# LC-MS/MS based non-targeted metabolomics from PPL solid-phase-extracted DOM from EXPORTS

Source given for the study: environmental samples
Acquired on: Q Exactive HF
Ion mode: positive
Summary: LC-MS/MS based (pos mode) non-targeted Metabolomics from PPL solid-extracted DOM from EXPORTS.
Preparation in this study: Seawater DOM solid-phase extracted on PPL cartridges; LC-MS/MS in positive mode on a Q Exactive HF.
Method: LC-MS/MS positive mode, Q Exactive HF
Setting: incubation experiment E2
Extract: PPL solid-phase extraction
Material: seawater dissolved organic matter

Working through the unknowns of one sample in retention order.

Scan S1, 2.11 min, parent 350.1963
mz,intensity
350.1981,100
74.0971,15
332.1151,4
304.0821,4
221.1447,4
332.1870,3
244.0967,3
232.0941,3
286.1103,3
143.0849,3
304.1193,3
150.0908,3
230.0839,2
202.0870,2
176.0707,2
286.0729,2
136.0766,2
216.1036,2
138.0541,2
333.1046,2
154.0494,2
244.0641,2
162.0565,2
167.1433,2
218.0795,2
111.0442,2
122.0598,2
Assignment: Precursor loses H2O to 332.1870. Candidate ion formulas, none certain: C19H28NO5+, score 0.72. If right, neutral C19H27NO5, [M+H]+. Under C19H28NO5+: assigned ions: 332.1870 C19H26NO4+, 216.1036 C13H14NO2+, 202.0870 C12H12NO2+, 176.0707 C10H10NO2+, 167.1433 C11H19O+, 162.0565 C9H8NO2+, 154.0494 C7H8NO3+, 136.0766 C8H10NO+, 122.0598 C7H8NO+, 111.0442 C6H7O2+, 74.0971 C4H12N+. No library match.

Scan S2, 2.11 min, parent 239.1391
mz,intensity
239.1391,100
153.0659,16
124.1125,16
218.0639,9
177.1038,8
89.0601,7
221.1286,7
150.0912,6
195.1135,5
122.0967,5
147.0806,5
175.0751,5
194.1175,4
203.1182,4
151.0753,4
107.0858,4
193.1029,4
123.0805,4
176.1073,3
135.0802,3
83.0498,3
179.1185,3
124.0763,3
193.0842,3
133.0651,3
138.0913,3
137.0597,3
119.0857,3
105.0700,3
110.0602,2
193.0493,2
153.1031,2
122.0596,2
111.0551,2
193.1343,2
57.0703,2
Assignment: Ion C12H19N2O3+, likely [M+H]+ of C12H18N2O3; structure open. Estimated probability 0.75.
Assigned peaks: 239.1391 = C12H19N2O3+ precursor; 221.1286 = C12H17N2O2+ loss of H2O; 203.1182 = C12H15N2O+ loss of 2 H2O; 195.1135 = C10H15N2O2+ loss of C2H4O; 194.1175 = C11H16NO2+ loss of CH3NO; 193.1343 = C11H17N2O+ loss of CH2O2; 179.1185 = C10H15N2O+ loss of C2H4O2; 177.1038 = C10H13N2O+ loss of C2H6O2; 176.1073 = C11H14NO+ loss of CH5NO2; 175.0751 = C11H11O2+ loss of CH8N2O; 153.1031 = C8H13N2O+ loss of C4H6O2; 153.0659 = C7H9N2O2+ loss of C5H10O; 151.0753 = C9H11O2+ loss of C3H8N2O; 150.0912 = C9H12NO+ loss of C3H7NO2; 147.0806 = C10H11O+ loss of C2H8N2O2; 138.0913 = C8H12NO+ loss of C4H7NO2; 137.0597 = C8H9O2+ loss of C4H10N2O; 135.0802 = C9H11O+ loss of C3H8N2O2; 133.0651 = C9H9O+ loss of C3H10N2O2; 124.1125 = C8H14N+ loss of C4H5NO3; 124.0763 = C7H10NO+ loss of C5H9NO2; 123.0805 = C8H11O+ loss of C4H8N2O2; 122.0967 = C8H12N+ loss of C4H7NO3; 122.0596 = C7H8NO+ loss of C5H11NO2; 119.0857 = C9H11+ loss of C3H8N2O3; 111.0551 = C5H7N2O+ loss of C7H12O2; 110.0602 = C6H8NO+ loss of C6H11NO2; 107.0858 = C8H11+ loss of C4H8N2O3; 105.0700 = C8H9+ loss of C4H10N2O3; 83.0498 = C5H7O+ loss of C7H12N2O2; 57.0703 = C4H9+ loss of C8H10N2O3

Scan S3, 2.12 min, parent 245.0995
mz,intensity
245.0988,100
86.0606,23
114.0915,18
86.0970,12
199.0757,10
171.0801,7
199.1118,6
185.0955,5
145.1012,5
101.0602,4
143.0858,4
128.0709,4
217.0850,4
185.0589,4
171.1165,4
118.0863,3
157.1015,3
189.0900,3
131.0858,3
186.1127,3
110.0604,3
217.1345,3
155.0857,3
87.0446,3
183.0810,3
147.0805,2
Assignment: Small ions: 157.1015 C12H13+, 155.0857 C12H11+, 147.0805 C10H11O+, 145.1012 C11H13+, 143.0858 C11H11+, 131.0858 C10H11+, 128.0709 C6H10NO2+, 114.0915 C6H12NO+, 110.0604 C6H8NO+, 101.0602 C5H9O2+, 87.0446 C4H7O2+, 86.0970 C5H12N+, 86.0606 C4H8NO+. Formula: undetermined. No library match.

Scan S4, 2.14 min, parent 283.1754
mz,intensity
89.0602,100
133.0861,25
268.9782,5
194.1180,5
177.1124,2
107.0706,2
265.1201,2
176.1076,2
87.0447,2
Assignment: [M+H]+ of C12H26O7, probably Hexaethylene glycol, OCCOCCOCCOCCOCCOCCO. Class: Organooxygen compounds. Estimated probability 0.83.
Possible structures for C12H26O7 [M+H]+ (probability): Hexaethylene glycol, OCCOCCOCCOCCOCCOCCO, p=0.83; something else, p=0.17
Assigned peaks: 133.0861 = C6H13O3+ loss of C6H14O4; 89.0602 = C4H9O2+ loss of C8H18O5

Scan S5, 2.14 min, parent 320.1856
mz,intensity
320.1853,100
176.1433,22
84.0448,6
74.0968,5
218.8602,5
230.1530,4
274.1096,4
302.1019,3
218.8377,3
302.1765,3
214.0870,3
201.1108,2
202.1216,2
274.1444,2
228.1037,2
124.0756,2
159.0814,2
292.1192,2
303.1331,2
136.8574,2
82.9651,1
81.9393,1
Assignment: Ion C18H26NO4+, likely [M+H]+ of C18H25NO4; structure open. Estimated probability 0.72.
Assigned peaks: 320.1853 = C18H26NO4+ precursor; 302.1765 = C18H24NO3+ loss of H2O; 274.1444 = C16H20NO3+ loss of C2H6O; 176.1433 = C12H18N+ loss of C6H8O4; 159.0814 = C11H11O+ loss of C7H15NO3; 124.0756 = C7H10NO+ loss of C11H16O3; 84.0448 = C4H6NO+; 74.0968 = C4H12N+

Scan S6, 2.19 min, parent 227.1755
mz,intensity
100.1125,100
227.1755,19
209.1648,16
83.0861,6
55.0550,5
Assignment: [M+H]+ of C12H22N2O2; best candidate, uncertain: 1,8-diazacyclotetradecane-2,7-dione, O=C1CCCCC(=O)NCCCCCCN1. Estimated probability 0.64.
Possible structures for C12H22N2O2 [M+H]+ (probability): 1,8-diazacyclotetradecane-2,7-dione, O=C1CCCCC(=O)NCCCCCCN1, p=0.64; something else, p=0.36
Assigned peaks: 227.1755 = C12H23N2O2+ precursor; 209.1648 = C12H21N2O+ loss of H2O; 100.1125 = C6H14N+ loss of C6H9NO2; 83.0861 = C6H11+ loss of C6H12N2O2; 55.0550 = C4H7+ loss of C8H16N2O2

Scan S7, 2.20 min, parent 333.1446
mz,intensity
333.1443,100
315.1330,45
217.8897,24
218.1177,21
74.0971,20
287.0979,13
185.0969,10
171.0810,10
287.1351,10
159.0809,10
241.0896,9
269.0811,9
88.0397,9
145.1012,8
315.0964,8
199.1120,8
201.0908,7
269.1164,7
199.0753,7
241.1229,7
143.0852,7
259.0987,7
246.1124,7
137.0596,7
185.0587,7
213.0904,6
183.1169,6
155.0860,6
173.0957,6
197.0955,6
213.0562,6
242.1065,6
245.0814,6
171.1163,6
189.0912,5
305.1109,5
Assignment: Ion C17H21N2O5+, likely [M+H]+ of C17H20N2O5; structure open. A better scan would help confirm this. Estimated probability 0.86.
Assigned peaks: 333.1443 = C17H21N2O5+ precursor; 269.0811 = C16H13O4+ loss of CH8N2O; 246.1124 = C14H16NO3+ loss of C3H5NO2; 245.0814 = C14H13O4+ loss of C3H8N2O; 242.1065 = C14H14N2O2+•; 241.1229 = C16H17O2+ loss of CH4N2O3; 218.1177 = C13H16NO2+ loss of C4H5NO3; 213.0562 = C13H9O3+ loss of C4H12N2O2; 201.0908 = C13H13O2+ loss of C4H8N2O3; 199.1120 = C14H15O+ loss of C3H6N2O4; 199.0753 = C13H11O2+ loss of C4H10N2O3; 189.0912 = C12H13O2+ loss of C5H8N2O3; 185.0969 = C13H13O+ loss of C4H8N2O4; 183.1169 = C14H15+ loss of C3H6N2O5; 173.0957 = C12H13O+ loss of C5H8N2O4; 171.0810 = C12H11O+ loss of C5H10N2O4; 159.0809 = C11H11O+ loss of C6H10N2O4; 155.0860 = C12H11+ loss of C5H10N2O5; 145.1012 = C11H13+ loss of C6H8N2O5; 143.0852 = C11H11+ loss of C6H10N2O5; 137.0596 = C8H9O2+ loss of C9H12N2O3; 88.0397 = C3H6NO2+; 74.0971 = C4H12N+

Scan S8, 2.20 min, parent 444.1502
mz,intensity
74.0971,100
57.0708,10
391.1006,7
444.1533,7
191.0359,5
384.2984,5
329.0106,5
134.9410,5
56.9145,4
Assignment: Small ions: 74.0971 C4H12N+. Candidate ion formulas, none certain: C19H26NO11+, score 0.27. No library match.

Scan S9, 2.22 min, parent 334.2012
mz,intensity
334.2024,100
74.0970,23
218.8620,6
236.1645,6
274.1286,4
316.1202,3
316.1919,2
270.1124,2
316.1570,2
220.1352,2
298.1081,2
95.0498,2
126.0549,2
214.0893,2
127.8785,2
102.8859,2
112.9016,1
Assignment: Ion C19H28NO4+, likely [M+H]+ of C19H27NO4; structure open. Estimated probability 0.83.
Assigned peaks: 334.2024 = C19H28NO4+ precursor; 316.1919 = C19H26NO3+ loss of H2O; 236.1645 = C14H22NO2+ loss of C5H6O2; 126.0549 = C6H8NO2+; 95.0498 = C6H7O+; 74.0970 = C4H12N+

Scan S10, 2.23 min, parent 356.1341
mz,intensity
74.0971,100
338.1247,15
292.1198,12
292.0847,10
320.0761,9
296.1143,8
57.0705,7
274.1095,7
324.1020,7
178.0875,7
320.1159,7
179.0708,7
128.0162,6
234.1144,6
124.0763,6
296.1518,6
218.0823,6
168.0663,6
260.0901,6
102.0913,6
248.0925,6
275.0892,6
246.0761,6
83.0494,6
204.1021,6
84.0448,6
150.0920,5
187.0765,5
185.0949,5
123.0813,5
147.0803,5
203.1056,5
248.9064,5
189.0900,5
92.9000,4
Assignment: Ion formula probably C16H22NO8+. Estimated probability 0.84.
Assigned peaks: 338.1247 = C16H20NO7+ loss of H2O; 296.1143 = C14H18NO6+ loss of C2H4O2; 292.1198 = C15H18NO5+ loss of CH2O2 + H2O; 248.0925 = C13H14NO4+ loss of C3H8O4; 246.0761 = C13H12NO4+ loss of C3H10O4; 218.0823 = C12H12NO3+ loss of C4H10O5; 204.1021 = C12H14NO2+ loss of C4H8O6; 187.0765 = C12H11O2+ loss of C4H11NO6; 179.0708 = C10H11O3+ loss of C6H11NO5; 178.0875 = C10H12NO2+ loss of C6H10O6; 168.0663 = C8H10NO3+ loss of C8H12O5; 150.0920 = C9H12NO+; 147.0803 = C10H11O+; 124.0763 = C7H10NO+; 123.0813 = C8H11O+; 102.0913 = C5H12NO+; 84.0448 = C4H6NO+; 83.0494 = C5H7O+; 74.0971 = C4H12N+; 57.0705 = C4H9+

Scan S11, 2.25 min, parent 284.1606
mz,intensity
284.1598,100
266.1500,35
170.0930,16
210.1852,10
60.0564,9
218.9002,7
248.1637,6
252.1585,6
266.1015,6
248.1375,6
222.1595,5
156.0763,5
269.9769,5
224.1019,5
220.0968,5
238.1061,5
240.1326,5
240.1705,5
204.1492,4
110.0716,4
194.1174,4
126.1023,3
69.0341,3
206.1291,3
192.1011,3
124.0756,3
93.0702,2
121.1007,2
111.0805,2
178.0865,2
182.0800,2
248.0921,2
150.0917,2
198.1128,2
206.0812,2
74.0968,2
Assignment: Precursor loses H2O to 266.1500, CO2 to 240.1705. Candidate ion formulas, none certain: C13H22N3O4+, score 0.54. If right, neutral C13H21N3O4, [M+H]+. Under C13H22N3O4+: peaks explained: 266.1500 C13H20N3O3+, 240.1705 C12H22N3O2+, 220.0968 C12H14NO3+, 206.1291 C11H16N3O+, 206.0812 C11H12NO3+, 204.1492 C12H18N3+, 198.1128 C10H16NO3+, 194.1174 C11H16NO2+, 178.0865 C10H12NO2+, 170.0930 C7H12N3O2+, 156.0763 C6H10N3O2+, 150.0917 C9H12NO+, 126.1023 C6H12N3+, 124.0756 C7H10NO+, 121.1007 C9H13+, 111.0805 C7H11O+, 110.0716 C5H8N3+, 93.0702 C7H9+, 74.0968 C4H12N+, 69.0341 C4H5O+. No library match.

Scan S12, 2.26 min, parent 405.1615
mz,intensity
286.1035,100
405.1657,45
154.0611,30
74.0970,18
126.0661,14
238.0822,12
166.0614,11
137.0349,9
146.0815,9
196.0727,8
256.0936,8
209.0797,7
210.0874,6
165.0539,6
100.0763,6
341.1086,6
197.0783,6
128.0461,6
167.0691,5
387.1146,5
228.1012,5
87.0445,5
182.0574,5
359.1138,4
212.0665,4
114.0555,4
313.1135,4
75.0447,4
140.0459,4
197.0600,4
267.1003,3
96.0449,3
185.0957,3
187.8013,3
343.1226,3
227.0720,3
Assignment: Small ions: 146.0815 C6H12NO3+, 100.0763 C5H10NO+, 74.0970 C4H12N+. Formula: undetermined. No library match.

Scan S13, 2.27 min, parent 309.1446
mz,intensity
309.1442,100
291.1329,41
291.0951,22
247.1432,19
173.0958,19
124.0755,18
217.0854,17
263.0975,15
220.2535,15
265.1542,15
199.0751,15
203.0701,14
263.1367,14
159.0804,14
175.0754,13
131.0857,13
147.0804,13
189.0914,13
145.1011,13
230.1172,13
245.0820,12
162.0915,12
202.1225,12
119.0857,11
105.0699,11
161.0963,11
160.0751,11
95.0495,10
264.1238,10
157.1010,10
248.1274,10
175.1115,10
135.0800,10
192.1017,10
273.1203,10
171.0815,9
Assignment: Ion formula C15H21N2O5+; adduct and structure open. A better scan would help confirm this. Estimated probability 0.94.
Assigned peaks: 309.1442 = C15H21N2O5+ precursor; 264.1238 = C14H18NO4+ loss of CH3NO; 245.0820 = C14H13O4+ loss of CH8N2O; 203.0701 = C12H11O3+ loss of C3H10N2O2; 202.1225 = C13H16NO+ loss of C2H5NO4; 199.0751 = C13H11O2+ loss of C2H10N2O3; 192.1017 = C11H14NO2+ loss of C4H7NO3; 189.0914 = C12H13O2+ loss of C3H8N2O3; 175.1115 = C12H15O+ loss of C3H6N2O4; 175.0754 = C11H11O2+ loss of C4H10N2O3; 173.0958 = C12H13O+ loss of C3H8N2O4; 171.0815 = C12H11O+ loss of C3H10N2O4; 162.0915 = C10H12NO+ loss of C5H9NO4; 161.0963 = C11H13O+ loss of C4H8N2O4; 159.0804 = C11H11O+ loss of C4H10N2O4; 157.1010 = C12H13+ loss of C3H8N2O5; 147.0804 = C10H11O+ loss of C5H10N2O4; 145.1011 = C11H13+ loss of C4H8N2O5; 135.0800 = C9H11O+ loss of C6H10N2O4; 131.0857 = C10H11+ loss of C5H10N2O5; 124.0755 = C7H10NO+ loss of C8H11NO4; 119.0857 = C9H11+ loss of C6H10N2O5; 105.0699 = C8H9+; 95.0495 = C6H7O+

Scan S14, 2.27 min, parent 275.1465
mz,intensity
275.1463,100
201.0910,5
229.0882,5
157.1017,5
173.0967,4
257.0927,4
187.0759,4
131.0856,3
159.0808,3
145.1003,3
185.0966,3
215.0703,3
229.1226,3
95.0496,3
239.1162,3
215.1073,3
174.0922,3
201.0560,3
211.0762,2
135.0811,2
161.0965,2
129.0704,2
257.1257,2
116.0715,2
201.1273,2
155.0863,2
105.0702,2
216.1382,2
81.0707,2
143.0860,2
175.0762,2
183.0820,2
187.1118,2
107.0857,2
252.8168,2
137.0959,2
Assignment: Ion formula C11H24NaO6+; adduct and structure open. This ion alone may not settle the call.

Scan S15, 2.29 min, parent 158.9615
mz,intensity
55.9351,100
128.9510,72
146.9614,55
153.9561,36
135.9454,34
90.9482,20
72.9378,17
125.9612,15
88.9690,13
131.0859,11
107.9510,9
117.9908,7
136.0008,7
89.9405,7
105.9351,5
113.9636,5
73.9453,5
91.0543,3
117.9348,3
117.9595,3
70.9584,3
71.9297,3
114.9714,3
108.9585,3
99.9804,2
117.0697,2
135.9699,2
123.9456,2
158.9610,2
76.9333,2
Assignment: Likely inorganic or metal-containing ion. Estimated probability 0.80.

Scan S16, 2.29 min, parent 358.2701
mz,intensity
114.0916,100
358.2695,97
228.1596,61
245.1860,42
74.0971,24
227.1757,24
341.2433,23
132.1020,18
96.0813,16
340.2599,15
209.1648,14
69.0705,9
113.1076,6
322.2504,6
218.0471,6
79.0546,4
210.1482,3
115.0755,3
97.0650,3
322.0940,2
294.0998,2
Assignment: [M+H]+ of C18H35N3O4, probably 6-[6-(6-aminohexanoylamino)hexanoylamino]hexanoic acid, NCCCCCC(=O)NCCCCCC(=O)NCCCCCC(=O)O. Estimated probability 0.70.
Possible structures for C18H35N3O4 [M+H]+ (probability): 6-[6-(6-aminohexanoylamino)hexanoylamino]hexanoic acid, NCCCCCC(=O)NCCCCCC(=O)NCCCCCC(=O)O, p=0.70; something else, p=0.30
Assigned peaks: 358.2695 = C18H36N3O4+ precursor; 340.2599 = C18H34N3O3+ loss of H2O; 322.2504 = C18H32N3O2+ loss of 2 H2O; 245.1860 = C12H25N2O3+ loss of C6H11NO; 228.1596 = C12H22NO3+ loss of C6H14N2O; 227.1757 = C12H23N2O2+ loss of C6H13NO2; 209.1648 = C12H21N2O+ loss of C6H15NO3; 132.1020 = C6H14NO2+; 114.0916 = C6H12NO+; 113.1076 = C6H13N2+; 96.0813 = C6H10N+; 79.0546 = C6H7+; 74.0971 = C4H12N+; 69.0705 = C5H9+
